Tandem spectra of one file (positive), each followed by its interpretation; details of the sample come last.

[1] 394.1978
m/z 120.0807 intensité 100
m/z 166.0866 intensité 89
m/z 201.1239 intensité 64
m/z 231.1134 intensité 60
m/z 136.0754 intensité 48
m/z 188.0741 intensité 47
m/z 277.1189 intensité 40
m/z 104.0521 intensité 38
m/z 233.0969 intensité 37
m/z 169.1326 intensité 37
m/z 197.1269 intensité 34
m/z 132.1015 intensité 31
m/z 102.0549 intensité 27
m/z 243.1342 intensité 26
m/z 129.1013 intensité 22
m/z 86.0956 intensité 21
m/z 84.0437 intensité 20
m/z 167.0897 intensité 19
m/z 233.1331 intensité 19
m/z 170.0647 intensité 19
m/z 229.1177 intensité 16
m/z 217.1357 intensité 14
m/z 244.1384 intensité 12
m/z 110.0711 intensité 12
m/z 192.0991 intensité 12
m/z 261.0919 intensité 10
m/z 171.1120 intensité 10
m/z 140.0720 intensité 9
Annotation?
Ion C19H28N3O6+, likely [M+H]+ of C19H27N3O6; structure open. It comes off at 3.8 min.
Candidates for C19H27N3O6 [M+H]+, with the chance of each: Glu-Val-Phe, CC(C)C(NC(=O)C(N)CCC(=O)O)C(=O)NC(Cc1ccccc1)C(=O)O: 0.26; Glu-Phe-Val, CC(C)C(NC(=O)C(Cc1ccccc1)NC(=O)C(N)CCC(=O)O)C(=O)O: 0.14; Val-Glu-Phe, CC(C)C(N)C(=O)NC(CCC(=O)O)C(=O)NC(Cc1ccccc1)C(=O)O: 0.04; none of these: 0.56
Annotated peaks: 84.0437 C4H6NO+; 86.0956 C5H12N+; 102.0549 C4H8NO2+; 110.0711 C5H8N3+; 120.0807 C8H10N+; 129.1013 C6H13N2O+; 132.1015 C6H14NO2+; 136.0754 C8H10NO+; 166.0866 C9H12NO2+; 169.1326 C9H17N2O+; 171.1120 C8H15N2O2+; 201.1239 C9H17N2O3+ (C10H11NO3 lost); 229.1177 C10H17N2O4+ (C9H11NO2 lost); 231.1134 C13H15N2O2+ (C6H13NO4 lost); 233.0969 C17H13O+ (C2H15N3O5 lost); 233.1331 C18H17+ (CH11N3O6 lost); 243.1342 C11H19N2O4+ (C8H9NO2 lost); 261.0919 C18H13O2+ (CH15N3O4 lost); 277.1189 C14H17N2O4+ (C5H11NO2 lost)

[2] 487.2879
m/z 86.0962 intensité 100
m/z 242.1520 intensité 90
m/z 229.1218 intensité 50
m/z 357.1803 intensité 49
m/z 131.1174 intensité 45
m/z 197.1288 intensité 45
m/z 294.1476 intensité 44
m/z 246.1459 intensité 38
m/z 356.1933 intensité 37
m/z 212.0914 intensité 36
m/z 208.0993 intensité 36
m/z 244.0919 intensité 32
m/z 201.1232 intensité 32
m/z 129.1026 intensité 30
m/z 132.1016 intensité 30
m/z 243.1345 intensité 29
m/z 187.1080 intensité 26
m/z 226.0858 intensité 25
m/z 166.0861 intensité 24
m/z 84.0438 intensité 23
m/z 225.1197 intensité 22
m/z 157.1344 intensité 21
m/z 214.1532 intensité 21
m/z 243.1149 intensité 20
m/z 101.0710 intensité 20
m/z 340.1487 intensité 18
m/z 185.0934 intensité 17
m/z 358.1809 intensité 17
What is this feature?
Tentative composition C21H39N6O7+. This ion alone may not settle the call. It comes off at 3.6 min.
Annotated peaks: 84.0438 C4H6NO+; 86.0962 C5H12N+; 101.0710 C4H9N2O+; 129.1026 C6H13N2O+; 131.1174 C6H15N2O+; 132.1016 C6H14NO2+; 166.0861 C9H12NO2+; 187.1080 C8H15N2O3+; 197.1288 C10H17N2O2+; 201.1232 C9H17N2O3+; 208.0993 C14H12N2+•; 212.0914 C10H14NO4+; 225.1197 C6H17N4O5+; 226.0858 C14H12NO2+; 229.1218 C15H17O2+; 244.0919 C9H14N3O5+; 356.1933 C15H26N5O5+ (C6H13NO2 lost)

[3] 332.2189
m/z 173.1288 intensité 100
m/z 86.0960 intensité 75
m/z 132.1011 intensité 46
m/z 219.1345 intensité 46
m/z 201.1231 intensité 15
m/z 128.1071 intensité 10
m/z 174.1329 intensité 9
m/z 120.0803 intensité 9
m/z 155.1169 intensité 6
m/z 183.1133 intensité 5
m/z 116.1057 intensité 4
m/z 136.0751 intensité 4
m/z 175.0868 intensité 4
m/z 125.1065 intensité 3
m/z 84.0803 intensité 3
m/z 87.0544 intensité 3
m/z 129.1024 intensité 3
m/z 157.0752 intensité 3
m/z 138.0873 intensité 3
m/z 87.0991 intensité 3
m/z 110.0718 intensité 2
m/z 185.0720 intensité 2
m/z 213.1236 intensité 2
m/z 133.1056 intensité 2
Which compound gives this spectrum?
[M+H]+ of C15H29N3O5; a weak lead is Leu-Ser-Ile, CCC(C)C(NC(=O)C(CO)NC(=O)C(N)CC(C)C)C(=O)O or something close to it. It comes off at 3.9 min.
Candidates for C15H29N3O5 [M+H]+, with the chance of each: Ile-Ser-Ile, CCC(C)C(N)C(=O)NC(CO)C(=O)NC(C(=O)O)C(C)CC: 0.11; Leu-Ser-Leu, CC(C)CC(N)C(=O)NC(CO)C(=O)NC(CC(C)C)C(=O)O: 0.06; Ile-Ser-Leu, CCC(C)C(N)C(=O)NC(CO)C(=O)NC(CC(C)C)C(=O)O: 0.04; Leu-Ser-Ile, CCC(C)C(NC(=O)C(CO)NC(=O)C(N)CC(C)C)C(=O)O: 0.04; none of these: 0.75
Annotated peaks: 86.0960 C5H12N+; 120.0803 C8H10N+; 128.1071 C7H14NO+; 132.1011 C6H14NO2+; 155.1169 C8H15N2O+ (C7H15NO4 lost); 173.1288 C8H17N2O2+ (C7H13NO3 lost); 183.1133 C9H15N2O2+ (C6H15NO3 lost); 201.1231 C9H17N2O3+ (C6H13NO2 lost); 219.1345 C9H19N2O4+ (C6H11NO lost)

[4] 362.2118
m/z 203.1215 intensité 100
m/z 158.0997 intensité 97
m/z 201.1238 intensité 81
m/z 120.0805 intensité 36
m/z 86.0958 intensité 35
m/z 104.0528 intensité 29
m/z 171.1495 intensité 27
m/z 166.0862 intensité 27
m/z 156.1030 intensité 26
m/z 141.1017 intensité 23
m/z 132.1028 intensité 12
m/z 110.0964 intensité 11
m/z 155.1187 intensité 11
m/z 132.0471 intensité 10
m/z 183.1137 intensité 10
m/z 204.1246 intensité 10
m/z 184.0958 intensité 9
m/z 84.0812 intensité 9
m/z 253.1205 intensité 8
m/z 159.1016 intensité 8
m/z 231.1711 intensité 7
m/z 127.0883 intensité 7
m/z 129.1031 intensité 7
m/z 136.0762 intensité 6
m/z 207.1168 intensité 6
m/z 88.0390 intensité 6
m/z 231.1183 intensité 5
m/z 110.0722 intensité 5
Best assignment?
Ion C16H32N3O4S+, likely [M+H]+ of C16H31N3O4S; structure open. It comes off at 4.0 min.
Annotated peaks: 84.0812 C5H10N+; 86.0958 C5H12N+; 88.0390 C3H6NO2+; 104.0528 C4H10NS+; 110.0964 C7H12N+; 120.0805 C8H10N+; 132.0471 C5H10NOS+; 136.0762 C8H10NO+; 141.1017 C7H13N2O+; 158.0997 C8H16NS+; 166.0862 C9H12NO2+ (C7H20N2O2S lost); 171.1495 C9H19N2O+ (C7H13NO3S lost); 184.0958 C9H14NO3+ (C7H18N2OS lost); 201.1238 C9H17N2O3+ (C7H15NOS lost); 203.1215 C9H19N2OS+ (C7H13NO3 lost); 207.1168 C8H19N2O2S+ (C8H13NO2 lost); 231.1711 C11H23N2O3+ (C5H9NOS lost); 253.1205 C9H21N2O4S+ (C7H11N lost)

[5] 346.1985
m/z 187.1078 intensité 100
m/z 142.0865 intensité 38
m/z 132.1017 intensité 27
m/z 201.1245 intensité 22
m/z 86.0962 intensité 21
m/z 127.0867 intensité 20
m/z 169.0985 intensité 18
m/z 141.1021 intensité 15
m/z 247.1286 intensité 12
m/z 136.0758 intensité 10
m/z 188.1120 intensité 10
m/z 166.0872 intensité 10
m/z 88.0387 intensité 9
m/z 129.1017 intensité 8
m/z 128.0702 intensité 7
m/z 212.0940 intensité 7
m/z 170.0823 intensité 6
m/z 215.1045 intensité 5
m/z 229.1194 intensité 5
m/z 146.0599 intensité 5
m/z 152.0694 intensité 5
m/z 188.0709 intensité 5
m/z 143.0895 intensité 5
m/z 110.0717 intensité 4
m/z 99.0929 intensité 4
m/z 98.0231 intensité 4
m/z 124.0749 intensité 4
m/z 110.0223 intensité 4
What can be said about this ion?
[M+H]+ of C15H27N3O6; a weak lead is Leu-Asp-Val, CC(C)CC(N)C(=O)NC(CC(=O)O)C(=O)NC(C(=O)O)C(C)C or something close to it. It comes off at 3.7 min.
Annotated peaks: 86.0962 C5H12N+; 88.0387 C3H6NO2+; 98.0231 C4H4NO2+; 110.0717 C5H8N3+; 127.0867 C6H11N2O+; 128.0702 C6H10NO2+; 129.1017 C6H13N2O+; 132.1017 C6H14NO2+; 136.0758 C8H10NO+; 141.1021 C7H13N2O+; 142.0865 C7H12NO2+; 146.0599 C9H8NO+; 187.1078 C8H15N2O3+ (C7H13NO3 lost); 188.0709 C11H10NO2+ (C4H18N2O4 lost); 247.1286 C10H19N2O5+ (C5H9NO lost)

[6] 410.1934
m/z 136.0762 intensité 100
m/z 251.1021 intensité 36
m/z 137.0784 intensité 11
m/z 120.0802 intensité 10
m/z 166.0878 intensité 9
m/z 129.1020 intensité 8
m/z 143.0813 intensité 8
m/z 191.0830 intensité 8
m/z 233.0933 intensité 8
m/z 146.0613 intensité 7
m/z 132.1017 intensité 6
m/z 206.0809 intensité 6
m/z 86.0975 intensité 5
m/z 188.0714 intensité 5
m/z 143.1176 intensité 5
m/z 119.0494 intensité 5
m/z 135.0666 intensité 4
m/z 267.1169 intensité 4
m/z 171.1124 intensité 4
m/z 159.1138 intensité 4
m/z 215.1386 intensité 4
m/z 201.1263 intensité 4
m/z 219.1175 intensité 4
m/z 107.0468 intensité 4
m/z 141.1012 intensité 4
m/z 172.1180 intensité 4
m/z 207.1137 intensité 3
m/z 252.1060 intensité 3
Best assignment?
Ion C19H28N3O7+, likely [M+H]+ of C19H27N3O7; structure open. Class: Polypeptides. It comes off at 3.8 min.
Candidates for C19H27N3O7 [M+H]+, with the chance of each: Asp-Tyr-Ile, CCC(C)C(NC(=O)C(Cc1ccc(O)cc1)NC(=O)C(N)CC(=O)O)C(=O)O: 0.10; Asp-Tyr-Leu, CC(C)CC(NC(=O)C(Cc1ccc(O)cc1)NC(=O)C(N)CC(=O)O)C(=O)O: 0.09; none of these: 0.81
Annotated peaks: 119.0494 C8H7O+; 120.0802 C8H10N+; 129.1020 C6H13N2O+; 132.1017 C6H14NO2+; 136.0762 C8H10NO+; 143.0813 C6H11N2O2+; 143.1176 C7H15N2O+; 188.0714 C11H10NO2+; 206.0809 C11H12NO3+; 251.1021 C12H15N2O4+ (C7H13NO3 lost)

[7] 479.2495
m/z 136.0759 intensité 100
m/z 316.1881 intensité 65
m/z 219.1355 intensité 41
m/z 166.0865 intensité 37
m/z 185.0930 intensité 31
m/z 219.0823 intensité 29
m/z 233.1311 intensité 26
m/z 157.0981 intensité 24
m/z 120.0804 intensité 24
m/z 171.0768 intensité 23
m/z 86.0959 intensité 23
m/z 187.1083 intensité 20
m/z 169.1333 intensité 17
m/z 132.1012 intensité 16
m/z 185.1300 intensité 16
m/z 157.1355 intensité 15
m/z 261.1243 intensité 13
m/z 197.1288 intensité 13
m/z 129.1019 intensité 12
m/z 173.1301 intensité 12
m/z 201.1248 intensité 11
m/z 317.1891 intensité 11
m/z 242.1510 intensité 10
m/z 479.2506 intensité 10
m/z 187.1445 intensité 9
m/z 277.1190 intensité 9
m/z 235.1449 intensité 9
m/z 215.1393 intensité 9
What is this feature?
By mass alone: 136.0759 C8H10NO+, 120.0804 C8H10N+, 86.0959 C5H12N+. Possible markers: 136.0759 (tyrosine immonium), 120.0804 (phenylalanine immonium), 86.0959 (leucine or isoleucine immonium). It comes off at 3.9 min.

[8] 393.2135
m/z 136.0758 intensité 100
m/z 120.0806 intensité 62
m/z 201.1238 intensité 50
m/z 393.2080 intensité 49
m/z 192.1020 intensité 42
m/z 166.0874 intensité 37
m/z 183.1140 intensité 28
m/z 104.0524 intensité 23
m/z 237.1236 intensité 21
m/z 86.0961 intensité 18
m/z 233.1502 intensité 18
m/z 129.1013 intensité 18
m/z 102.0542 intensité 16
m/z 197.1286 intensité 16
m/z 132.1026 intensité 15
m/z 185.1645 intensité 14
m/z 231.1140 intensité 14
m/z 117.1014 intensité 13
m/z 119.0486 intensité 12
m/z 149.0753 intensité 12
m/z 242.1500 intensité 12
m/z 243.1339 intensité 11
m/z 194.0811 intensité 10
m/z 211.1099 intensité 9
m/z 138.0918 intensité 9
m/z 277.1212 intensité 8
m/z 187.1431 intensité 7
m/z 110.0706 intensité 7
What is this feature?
Ion C19H29N4O5+, likely [M+H]+ of C19H28N4O5; structure open. It comes off at 3.7 min.
Annotated peaks: 86.0961 C5H12N+; 102.0542 C4H8NO2+; 110.0706 C5H8N3+; 117.1014 C5H13N2O+; 119.0486 C8H7O+; 120.0806 C8H10N+; 129.1013 C6H13N2O+; 132.1026 C6H14NO2+; 136.0758 C8H10NO+; 138.0918 C8H12NO+; 185.1645 C10H21N2O+; 187.1431 C9H19N2O2+; 192.1020 C11H14NO2+; 194.0811 C10H12NO3+ (C9H17N3O2 lost); 197.1286 C10H17N2O2+ (C9H12N2O3 lost); 201.1238 C9H17N2O3+ (C10H12N2O2 lost); 233.1502 C10H21N2O4+ (C9H8N2O lost); 237.1236 C12H17N2O3+ (C7H12N2O2 lost); 242.1500 C11H20N3O3+ (C8H9NO2 lost); 243.1339 C11H19N2O4+ (C8H10N2O lost); 393.2080 C19H29N4O5+ precursor

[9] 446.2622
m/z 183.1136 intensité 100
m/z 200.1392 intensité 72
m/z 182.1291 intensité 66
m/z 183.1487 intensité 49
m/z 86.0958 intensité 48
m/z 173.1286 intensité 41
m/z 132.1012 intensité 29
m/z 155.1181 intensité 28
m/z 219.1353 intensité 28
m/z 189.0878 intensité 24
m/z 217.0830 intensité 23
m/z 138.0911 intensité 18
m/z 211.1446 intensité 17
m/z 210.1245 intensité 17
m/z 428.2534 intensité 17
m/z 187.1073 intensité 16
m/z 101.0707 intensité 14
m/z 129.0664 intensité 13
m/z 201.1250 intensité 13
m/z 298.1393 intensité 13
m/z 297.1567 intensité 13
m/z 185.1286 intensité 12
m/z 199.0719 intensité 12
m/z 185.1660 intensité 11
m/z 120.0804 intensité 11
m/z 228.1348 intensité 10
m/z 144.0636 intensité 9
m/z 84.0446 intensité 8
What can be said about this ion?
Ion C19H36N5O7+, likely [M+H]+ of C19H35N5O7; structure open. It comes off at 3.7 min.
Candidates for C19H35N5O7 [M+H]+, with the chance of each: CC(C)CC(NC(=O)C(CO)NC(=O)C(NC(=O)C(N)CCC(N)=O)C(C)C)C(=O)O (in silico): 0.07; CCC(C)C(NC(=O)C(CO)NC(=O)C(NC(=O)C(N)CCC(N)=O)C(C)C)C(=O)O (in silico): 0.04; none of these: 0.89
Annotated peaks: 84.0446 C4H6NO+; 86.0958 C5H12N+; 101.0707 C4H9N2O+; 120.0804 C8H10N+; 129.0664 C5H9N2O2+; 132.1012 C6H14NO2+; 138.0911 C8H12NO+; 155.1181 C8H15N2O+; 173.1286 C8H17N2O2+; 182.1291 C9H16N3O+; 183.1487 C10H19N2O+; 185.1286 C9H17N2O2+; 187.1073 C8H15N2O3+; 189.0878 C7H13N2O4+; 199.0719 C8H11N2O4+; 200.1392 C9H18N3O2+; 201.1250 C12H15N3+•; 211.1446 C11H19N2O2+; 219.1353 C12H17N3O+•; 228.1348 C10H18N3O3+; 298.1393 C13H20N3O5+ (C6H16N2O2 lost)

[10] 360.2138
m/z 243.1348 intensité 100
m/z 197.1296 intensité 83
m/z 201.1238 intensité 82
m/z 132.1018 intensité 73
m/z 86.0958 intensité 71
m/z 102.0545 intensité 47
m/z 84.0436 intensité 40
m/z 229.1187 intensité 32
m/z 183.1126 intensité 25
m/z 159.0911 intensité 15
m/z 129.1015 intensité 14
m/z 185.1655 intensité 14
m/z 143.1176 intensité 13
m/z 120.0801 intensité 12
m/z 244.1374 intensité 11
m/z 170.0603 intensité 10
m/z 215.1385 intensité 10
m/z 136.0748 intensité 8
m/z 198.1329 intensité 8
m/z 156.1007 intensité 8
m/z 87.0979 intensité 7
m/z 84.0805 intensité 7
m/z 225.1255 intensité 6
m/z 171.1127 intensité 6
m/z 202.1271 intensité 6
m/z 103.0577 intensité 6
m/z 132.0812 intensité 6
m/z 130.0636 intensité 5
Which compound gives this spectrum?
[M+H]+ of C16H29N3O6; a weak lead is Glu-Leu-Val, CC(C)CC(NC(=O)C(N)CCC(=O)O)C(=O)NC(C(=O)O)C(C)C or something close to it. It comes off at 3.7 min.
Candidates for C16H29N3O6 [M+H]+, with the chance of each: Val-Glu-Leu, CC(C)CC(NC(=O)C(CCC(=O)O)NC(=O)C(N)C(C)C)C(=O)O: 0.11; Glu-Leu-Val, CC(C)CC(NC(=O)C(N)CCC(=O)O)C(=O)NC(C(=O)O)C(C)C: 0.06; Val-Glu-Ile, CCC(C)C(NC(=O)C(CCC(=O)O)NC(=O)C(N)C(C)C)C(=O)O: 0.06; Glu-Val-Leu, CC(C)CC(NC(=O)C(NC(=O)C(N)CCC(=O)O)C(C)C)C(=O)O: 0.04; Glu-Ile-Val, CCC(C)C(NC(=O)C(N)CCC(=O)O)C(=O)NC(C(=O)O)C(C)C: 0.03; none of these: 0.70
Annotated peaks: 84.0436 C4H6NO+; 84.0805 C5H10N+; 86.0958 C5H12N+; 102.0545 C4H8NO2+; 120.0801 C8H10N+; 129.1015 C6H13N2O+; 132.0812 C9H10N+; 132.1018 C6H14NO2+; 136.0748 C8H10NO+; 143.1176 C7H15N2O+; 156.1007 C8H14NO2+; 159.0911 C10H11N2+; 170.0603 C11H8NO+ (C5H22N2O5 lost); 171.1127 C8H15N2O2+ (C8H15NO4 lost); 183.1126 C9H15N2O2+ (C7H15NO4 lost); 185.1655 C10H21N2O+ (C6H9NO5 lost); 201.1238 C9H17N2O3+ (C7H13NO3 lost); 215.1385 C10H19N2O3+ (C6H11NO3 lost); 229.1187 C10H17N2O4+ (C6H13NO2 lost); 243.1348 C11H19N2O4+ (C5H11NO2 lost)

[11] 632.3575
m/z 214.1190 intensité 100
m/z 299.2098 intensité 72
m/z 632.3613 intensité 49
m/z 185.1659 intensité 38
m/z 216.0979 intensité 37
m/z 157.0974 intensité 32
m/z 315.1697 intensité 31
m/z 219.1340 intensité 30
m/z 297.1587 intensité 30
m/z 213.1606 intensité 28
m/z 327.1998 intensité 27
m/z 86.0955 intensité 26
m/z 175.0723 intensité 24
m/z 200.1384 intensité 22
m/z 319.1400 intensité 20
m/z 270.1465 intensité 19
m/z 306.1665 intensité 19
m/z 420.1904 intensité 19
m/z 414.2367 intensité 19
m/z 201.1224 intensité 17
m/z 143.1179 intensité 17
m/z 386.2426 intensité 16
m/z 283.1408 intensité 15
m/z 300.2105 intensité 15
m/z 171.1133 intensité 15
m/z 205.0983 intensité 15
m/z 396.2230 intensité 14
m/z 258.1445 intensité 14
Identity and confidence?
By mass alone: 143.1179 C7H15N2O+, 86.0955 C5H12N+. Possible markers: 86.0955 (leucine or isoleucine immonium). It comes off at 4.0 min.

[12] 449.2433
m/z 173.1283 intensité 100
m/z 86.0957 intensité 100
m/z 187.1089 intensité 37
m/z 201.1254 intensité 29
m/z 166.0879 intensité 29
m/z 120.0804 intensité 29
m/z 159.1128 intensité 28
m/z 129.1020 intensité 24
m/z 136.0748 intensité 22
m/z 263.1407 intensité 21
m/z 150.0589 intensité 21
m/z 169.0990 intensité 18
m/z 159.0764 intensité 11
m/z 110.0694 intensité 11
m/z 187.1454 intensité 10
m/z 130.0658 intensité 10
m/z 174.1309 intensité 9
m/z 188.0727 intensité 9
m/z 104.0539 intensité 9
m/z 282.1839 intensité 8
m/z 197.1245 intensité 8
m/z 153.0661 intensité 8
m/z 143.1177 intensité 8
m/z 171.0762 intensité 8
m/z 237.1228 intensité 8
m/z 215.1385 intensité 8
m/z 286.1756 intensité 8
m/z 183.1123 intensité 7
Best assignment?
By mass alone: 171.0762 C7H11N2O3+, 159.1128 C7H15N2O2+, 159.0764 C6H11N2O3+, 130.0658 C9H8N+, 120.0804 C8H10N+, 86.0957 C5H12N+. Possible markers: 120.0804 (phenylalanine immonium), 86.0957 (leucine or isoleucine immonium). It comes off at 3.9 min.

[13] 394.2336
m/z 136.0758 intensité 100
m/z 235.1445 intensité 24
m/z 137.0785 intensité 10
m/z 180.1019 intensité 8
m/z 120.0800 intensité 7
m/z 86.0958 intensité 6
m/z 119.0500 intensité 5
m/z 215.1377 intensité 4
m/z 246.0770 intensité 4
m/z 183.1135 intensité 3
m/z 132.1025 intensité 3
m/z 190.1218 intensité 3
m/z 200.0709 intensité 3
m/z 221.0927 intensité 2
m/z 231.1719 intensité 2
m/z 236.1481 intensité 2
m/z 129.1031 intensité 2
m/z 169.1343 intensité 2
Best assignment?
Ion C20H32N3O5+, likely [M+H]+ of C20H31N3O5; structure open. It comes off at 3.9 min.
Candidates for C20H31N3O5 [M+H]+, with the chance of each: Tyr-Val-Ile, CCC(C)C(NC(=O)C(NC(=O)C(N)Cc1ccc(O)cc1)C(C)C)C(=O)O: 0.08; Tyr-Val-Leu, CC(C)CC(NC(=O)C(NC(=O)C(N)Cc1ccc(O)cc1)C(C)C)C(=O)O: 0.07; none of these: 0.85
Annotated peaks: 86.0958 C5H12N+; 120.0800 C8H10N+; 136.0758 C8H10NO+; 180.1019 C10H14NO2+; 215.1377 C10H19N2O3+ (C10H13NO2 lost); 235.1445 C13H19N2O2+ (C7H13NO3 lost)

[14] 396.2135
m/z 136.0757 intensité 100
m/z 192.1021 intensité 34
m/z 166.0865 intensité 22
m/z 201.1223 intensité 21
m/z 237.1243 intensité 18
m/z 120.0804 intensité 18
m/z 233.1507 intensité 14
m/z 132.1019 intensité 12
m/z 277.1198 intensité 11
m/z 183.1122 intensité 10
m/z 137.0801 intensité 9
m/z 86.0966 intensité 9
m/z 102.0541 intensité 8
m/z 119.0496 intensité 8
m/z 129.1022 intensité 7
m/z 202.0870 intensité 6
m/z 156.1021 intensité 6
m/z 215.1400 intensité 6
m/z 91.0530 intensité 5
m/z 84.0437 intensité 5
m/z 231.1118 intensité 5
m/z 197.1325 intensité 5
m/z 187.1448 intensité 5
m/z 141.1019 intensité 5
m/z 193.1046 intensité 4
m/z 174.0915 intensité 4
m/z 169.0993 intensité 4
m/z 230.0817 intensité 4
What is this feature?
By mass alone: 156.1021 C8H14NO2+, 136.0757 C8H10NO+, 132.1019 C6H14NO2+, 129.1022 C6H13N2O+, 120.0804 C8H10N+, 102.0541 C4H8NO2+, 86.0966 C5H12N+, 84.0437 C4H6NO+. Possible markers: 136.0757 (tyrosine immonium), 120.0804 (phenylalanine immonium). Ranked ion formulas (unconfirmed): C19H30N3O6+, score 0.39. It comes off at 3.8 min.

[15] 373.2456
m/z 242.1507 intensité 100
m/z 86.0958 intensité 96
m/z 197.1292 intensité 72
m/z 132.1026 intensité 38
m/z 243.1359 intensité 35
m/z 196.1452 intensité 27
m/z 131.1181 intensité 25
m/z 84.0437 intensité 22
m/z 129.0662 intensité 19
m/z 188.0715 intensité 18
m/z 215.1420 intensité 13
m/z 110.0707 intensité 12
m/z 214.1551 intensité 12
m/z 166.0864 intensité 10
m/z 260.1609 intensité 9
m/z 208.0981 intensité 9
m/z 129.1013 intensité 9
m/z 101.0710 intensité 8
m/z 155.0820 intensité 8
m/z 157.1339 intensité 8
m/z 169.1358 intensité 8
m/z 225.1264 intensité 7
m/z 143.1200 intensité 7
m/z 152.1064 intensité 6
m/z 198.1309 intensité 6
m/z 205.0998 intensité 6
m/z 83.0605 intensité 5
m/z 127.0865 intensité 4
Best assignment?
[M+H]+ of C17H32N4O5; a weak lead is Gln-Leu-Ile, CCC(C)C(NC(=O)C(CC(C)C)NC(=O)C(N)CCC(N)=O)C(=O)O or something close to it. It comes off at 3.9 min.
Annotated peaks: 83.0605 C4H7N2+; 84.0437 C4H6NO+; 86.0958 C5H12N+; 101.0710 C4H9N2O+; 110.0707 C5H8N3+; 127.0865 C6H11N2O+; 129.0662 C5H9N2O2+; 129.1013 C6H13N2O+; 131.1181 C6H15N2O+; 132.1026 C6H14NO2+; 152.1064 C9H14NO+; 155.0820 C7H11N2O2+; 157.1339 C8H17N2O+; 166.0864 C9H12NO2+; 197.1292 C10H17N2O2+ (C7H16N2O3 lost); 214.1551 C10H20N3O2+ (C7H13NO3 lost); 215.1420 C15H19O+ (C2H14N4O4 lost); 243.1359 C14H17N3O+•; 260.1609 C11H22N3O4+ (C6H11NO lost)

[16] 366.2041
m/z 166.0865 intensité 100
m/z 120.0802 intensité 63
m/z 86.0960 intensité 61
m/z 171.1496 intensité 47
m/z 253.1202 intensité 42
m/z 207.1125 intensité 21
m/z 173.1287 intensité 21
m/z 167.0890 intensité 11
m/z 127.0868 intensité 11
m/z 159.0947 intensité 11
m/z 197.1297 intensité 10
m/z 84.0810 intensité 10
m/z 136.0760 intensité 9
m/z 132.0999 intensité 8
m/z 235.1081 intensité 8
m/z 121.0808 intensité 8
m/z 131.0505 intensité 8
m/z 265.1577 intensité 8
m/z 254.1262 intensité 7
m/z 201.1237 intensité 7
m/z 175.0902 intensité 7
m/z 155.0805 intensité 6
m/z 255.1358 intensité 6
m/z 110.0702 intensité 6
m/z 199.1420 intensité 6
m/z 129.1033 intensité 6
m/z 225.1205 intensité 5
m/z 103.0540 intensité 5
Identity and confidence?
Ion C18H28N3O5+, likely [M+H]+ of C18H27N3O5; structure open. Class: Polypeptides. It comes off at 4.0 min.
Candidates for C18H27N3O5 [M+H]+, with the chance of each: Leu-Ser-Phe, CC(C)CC(N)C(=O)NC(CO)C(=O)NC(Cc1ccccc1)C(=O)O: 0.21; Ile-Ser-Phe, CCC(C)C(N)C(=O)NC(CO)C(=O)NC(Cc1ccccc1)C(=O)O: 0.09; none of these: 0.70
Annotated peaks: 84.0810 C5H10N+; 86.0960 C5H12N+; 103.0540 C8H7+; 110.0702 C5H8N3+; 120.0802 C8H10N+; 127.0868 C6H11N2O+; 136.0760 C8H10NO+; 155.0805 C7H11N2O2+; 166.0865 C9H12NO2+; 171.1496 C9H19N2O+ (C9H9NO4 lost); 173.1287 C8H17N2O2+ (C10H11NO3 lost); 201.1237 C9H17N2O3+ (C9H11NO2 lost); 207.1125 C11H15N2O2+ (C7H13NO3 lost); 235.1081 C12H15N2O3+ (C6H13NO2 lost); 253.1202 C15H15N3O+•

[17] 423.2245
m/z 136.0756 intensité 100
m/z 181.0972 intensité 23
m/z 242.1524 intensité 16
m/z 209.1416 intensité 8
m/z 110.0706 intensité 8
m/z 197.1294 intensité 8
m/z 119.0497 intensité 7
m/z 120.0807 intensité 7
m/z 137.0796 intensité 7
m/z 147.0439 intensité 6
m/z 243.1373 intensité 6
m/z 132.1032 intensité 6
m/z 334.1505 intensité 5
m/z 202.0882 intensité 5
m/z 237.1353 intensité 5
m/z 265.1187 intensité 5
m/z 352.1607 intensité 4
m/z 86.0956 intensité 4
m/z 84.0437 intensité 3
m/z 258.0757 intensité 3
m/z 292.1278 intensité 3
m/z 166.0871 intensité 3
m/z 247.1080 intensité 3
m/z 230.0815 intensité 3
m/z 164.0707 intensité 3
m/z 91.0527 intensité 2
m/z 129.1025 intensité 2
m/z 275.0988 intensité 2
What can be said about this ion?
[M+H]+ of C20H30N4O6; a weak lead is Tyr-Gln-Leu, CC(C)CC(NC(=O)C(CCC(N)=O)NC(=O)C(N)Cc1ccc(O)cc1)C(=O)O or something close to it. Class: Carboxylic acids and derivatives. It comes off at 3.7 min.
Candidates for C20H30N4O6 [M+H]+, with the chance of each: Tyr-Gln-Leu, CC(C)CC(NC(=O)C(CCC(N)=O)NC(=O)C(N)Cc1ccc(O)cc1)C(=O)O: 0.34; Tyr-Gln-Ile, CCC(C)C(NC(=O)C(CCC(N)=O)NC(=O)C(N)Cc1ccc(O)cc1)C(=O)O: 0.11; none of these: 0.55
Annotated peaks: 110.0706 C5H8N3+; 119.0497 C8H7O+; 120.0807 C8H10N+; 136.0756 C8H10NO+; 147.0439 C9H7O2+; 181.0972 C9H13N2O2+; 243.1373 C16H19O2+ (C4H12N4O4 lost); 265.1187 C13H17N2O4+ (C7H14N2O2 lost)

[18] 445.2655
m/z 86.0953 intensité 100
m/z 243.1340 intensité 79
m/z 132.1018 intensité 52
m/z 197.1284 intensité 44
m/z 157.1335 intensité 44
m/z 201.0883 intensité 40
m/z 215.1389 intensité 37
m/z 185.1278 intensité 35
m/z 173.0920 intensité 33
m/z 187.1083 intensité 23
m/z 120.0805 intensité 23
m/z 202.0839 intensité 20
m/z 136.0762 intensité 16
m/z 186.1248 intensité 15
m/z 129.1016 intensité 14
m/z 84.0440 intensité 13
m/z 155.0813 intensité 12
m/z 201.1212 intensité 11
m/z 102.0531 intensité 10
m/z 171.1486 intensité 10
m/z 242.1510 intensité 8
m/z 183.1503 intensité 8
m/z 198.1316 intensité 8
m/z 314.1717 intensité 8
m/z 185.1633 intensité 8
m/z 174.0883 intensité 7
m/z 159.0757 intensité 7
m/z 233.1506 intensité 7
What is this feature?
Ion C20H37N4O7+, likely [M+H]+ of C20H36N4O7; structure open. It comes off at 3.8 min.
Annotated peaks: 84.0440 C4H6NO+; 120.0805 C8H10N+; 129.1016 C6H13N2O+; 132.1018 C6H14NO2+; 136.0762 C8H10NO+; 155.0813 C7H11N2O2+; 157.1335 C8H17N2O+; 159.0757 C6H11N2O3+; 171.1486 C9H19N2O+; 173.0920 C7H13N2O3+; 185.1278 C9H17N2O2+; 187.1083 C8H15N2O3+; 197.1284 C10H17N2O2+; 201.0883 C11H11N3O+•; 215.1389 C10H19N2O3+; 243.1340 C11H19N2O4+; 314.1717 C14H24N3O5+ (C6H13NO2 lost)

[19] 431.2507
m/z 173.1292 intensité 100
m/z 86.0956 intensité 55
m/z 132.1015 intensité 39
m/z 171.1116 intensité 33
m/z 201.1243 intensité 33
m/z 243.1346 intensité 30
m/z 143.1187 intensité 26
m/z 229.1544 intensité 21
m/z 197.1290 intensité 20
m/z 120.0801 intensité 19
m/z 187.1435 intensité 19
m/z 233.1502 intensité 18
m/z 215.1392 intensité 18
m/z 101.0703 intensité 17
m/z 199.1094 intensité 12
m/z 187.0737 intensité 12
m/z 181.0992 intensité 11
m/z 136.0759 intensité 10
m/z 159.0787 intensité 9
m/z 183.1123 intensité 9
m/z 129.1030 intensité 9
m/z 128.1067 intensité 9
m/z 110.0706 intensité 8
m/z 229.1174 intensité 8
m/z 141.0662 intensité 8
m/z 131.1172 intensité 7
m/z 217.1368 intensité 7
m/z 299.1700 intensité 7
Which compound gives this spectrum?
By mass alone: 136.0759 C8H10NO+, 129.1030 C6H13N2O+, 120.0801 C8H10N+, 110.0706 C5H8N3+, 101.0703 C4H9N2O+, 86.0956 C5H12N+. Possible markers: 120.0801 (phenylalanine immonium), 86.0956 (leucine or isoleucine immonium). It comes off at 3.8 min.

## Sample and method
Organism: Kyphosus vaigiensis
Mass spectrometer: maXis
Study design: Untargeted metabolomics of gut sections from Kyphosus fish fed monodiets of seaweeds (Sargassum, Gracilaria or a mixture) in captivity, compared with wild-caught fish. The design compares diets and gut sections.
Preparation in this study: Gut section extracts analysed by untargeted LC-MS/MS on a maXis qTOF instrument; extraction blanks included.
Sample metadata: material: stomach; setting: farmed; treatment: Gracilaria diet
Study: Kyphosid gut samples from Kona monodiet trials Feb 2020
Keywords: fish, seaweed, digestion, metabolomics
